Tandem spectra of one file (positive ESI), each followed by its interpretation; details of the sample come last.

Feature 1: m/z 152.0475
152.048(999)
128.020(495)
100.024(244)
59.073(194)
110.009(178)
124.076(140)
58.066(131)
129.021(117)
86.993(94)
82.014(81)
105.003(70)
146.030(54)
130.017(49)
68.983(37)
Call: Small ions: 58.066 C3H8N+. It comes off at 0.6 min.

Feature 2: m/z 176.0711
176.071(999) (C10H10NO2+ precursor)
120.081(260) (C8H10N+)
148.076(193) (C9H10NO+)
134.060(102) (C8H8NO+)
133.065(69) (C9H9O+)
159.055(61)
105.070(51) (C8H9+)
159.092(47)
158.096(37)
72.081(33)
158.060(32) (C10H8NO+)
149.071(31)
96.044(30) (C5H6NO+)
86.096(30)
Call: Ion C10H10NO2+, likely [M+H]+ of C10H9NO2; structure open. It comes off at 2.0 min.
Possible structures for C10H9NO2 [M+H]+ (probability): 7-Amino-4-methylcoumarin, Cc1cc(=O)oc2cc(N)ccc12 (17%) | other (83%)

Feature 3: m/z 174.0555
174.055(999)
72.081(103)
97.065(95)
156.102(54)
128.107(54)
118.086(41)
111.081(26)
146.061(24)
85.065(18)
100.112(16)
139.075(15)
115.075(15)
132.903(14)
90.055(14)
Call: Ion formula probably C10H8NO2+. The call may need more than this one scan. It comes off at 2.0 min.

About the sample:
Organism or sample type: Homo sapiens
MS platform: Q Exactive
Sample: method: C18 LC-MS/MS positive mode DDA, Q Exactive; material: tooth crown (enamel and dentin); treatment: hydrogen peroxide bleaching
Study: phase 3 300 human teeth samples
Tags: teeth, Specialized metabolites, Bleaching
